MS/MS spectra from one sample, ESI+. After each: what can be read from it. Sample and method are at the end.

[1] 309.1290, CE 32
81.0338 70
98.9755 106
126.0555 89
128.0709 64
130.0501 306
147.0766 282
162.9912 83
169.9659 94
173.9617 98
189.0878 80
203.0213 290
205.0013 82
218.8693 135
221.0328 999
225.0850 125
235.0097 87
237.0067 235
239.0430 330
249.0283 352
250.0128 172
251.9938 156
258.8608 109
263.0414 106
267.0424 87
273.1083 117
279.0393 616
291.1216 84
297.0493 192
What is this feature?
Ion formula probably C11H21N2O8+. A better scan would help confirm this. Some main peaks are unassigned, so the spectrum may be mixed. The spectrum may be mixed. Retention time: 0.7 min.

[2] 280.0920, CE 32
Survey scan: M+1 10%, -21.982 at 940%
59.0677 28
86.0964 90 C5H12N+ (loss of C3H8NaO6P)
104.1070 545 C5H14NO+ choline
149.0174 33
221.0188 999 C5H11NaO6P+ (*CCOP(=O)([O-])OCC(O)CO)
234.0690 36
265.0194 38
280.0923 557 C8H20NNaO6P+ precursor
Annotation?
[M+Na]+ of C8H20NO6P, probably Glycero-3-phosphocholine, C[N+](C)(C)CCOP(=O)([O-])OCC(O)CO. Class: Glycerophospholipids. Retention time: 0.7 min.
Chance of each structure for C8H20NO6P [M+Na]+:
- Glycero-3-phosphocholine, C[N+](C)(C)CCOP(=O)([O-])OCC(O)CO, p=0.80
- not listed, p=0.20

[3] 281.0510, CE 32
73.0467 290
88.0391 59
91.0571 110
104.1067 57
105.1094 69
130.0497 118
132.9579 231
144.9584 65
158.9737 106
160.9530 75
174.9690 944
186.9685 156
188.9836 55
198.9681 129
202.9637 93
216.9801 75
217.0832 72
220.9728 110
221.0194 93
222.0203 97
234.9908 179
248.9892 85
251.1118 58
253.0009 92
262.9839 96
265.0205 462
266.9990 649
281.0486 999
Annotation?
Likely siloxane background ion. Retention time: 0.7 min.

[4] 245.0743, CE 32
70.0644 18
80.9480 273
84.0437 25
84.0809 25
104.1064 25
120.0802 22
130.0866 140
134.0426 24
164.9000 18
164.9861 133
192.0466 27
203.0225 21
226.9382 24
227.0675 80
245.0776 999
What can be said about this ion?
No confident formula. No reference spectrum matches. The spectrum may be mixed. Retention time: 0.7 min.

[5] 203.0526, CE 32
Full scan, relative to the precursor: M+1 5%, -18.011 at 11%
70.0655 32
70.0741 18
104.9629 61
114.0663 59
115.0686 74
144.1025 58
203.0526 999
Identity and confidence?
No confident formula. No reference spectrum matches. Retention time: 0.8 min.

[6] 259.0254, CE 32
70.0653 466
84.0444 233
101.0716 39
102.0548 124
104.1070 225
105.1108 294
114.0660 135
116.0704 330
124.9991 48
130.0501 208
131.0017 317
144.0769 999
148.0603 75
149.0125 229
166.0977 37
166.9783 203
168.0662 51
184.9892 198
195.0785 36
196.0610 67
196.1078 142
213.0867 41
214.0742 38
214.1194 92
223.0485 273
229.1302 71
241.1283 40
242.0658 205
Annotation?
No confident formula. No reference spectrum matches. The spectrum may be mixed. Retention time: 0.7 min.

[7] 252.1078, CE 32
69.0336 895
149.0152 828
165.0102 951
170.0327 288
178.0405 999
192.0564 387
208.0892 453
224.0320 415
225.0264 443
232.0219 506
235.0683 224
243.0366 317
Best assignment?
The ion is C9H18NO7+. A better scan would help confirm this. Some main peaks are unassigned, so the spectrum may be mixed. Retention time: 0.7 min.

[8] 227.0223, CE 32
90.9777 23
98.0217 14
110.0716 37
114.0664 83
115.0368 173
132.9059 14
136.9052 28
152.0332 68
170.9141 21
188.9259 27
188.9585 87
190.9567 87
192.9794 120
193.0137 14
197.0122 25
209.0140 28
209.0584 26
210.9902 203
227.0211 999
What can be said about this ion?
Likely inorganic or metal-containing ion. A better scan would help confirm this. The spectrum may be mixed. Retention time: 0.7 min.

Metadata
Organism or sample type: Homo sapiens
Mass spectrometer: Thermo Q Exactive HF-X Orbitrap
Preparation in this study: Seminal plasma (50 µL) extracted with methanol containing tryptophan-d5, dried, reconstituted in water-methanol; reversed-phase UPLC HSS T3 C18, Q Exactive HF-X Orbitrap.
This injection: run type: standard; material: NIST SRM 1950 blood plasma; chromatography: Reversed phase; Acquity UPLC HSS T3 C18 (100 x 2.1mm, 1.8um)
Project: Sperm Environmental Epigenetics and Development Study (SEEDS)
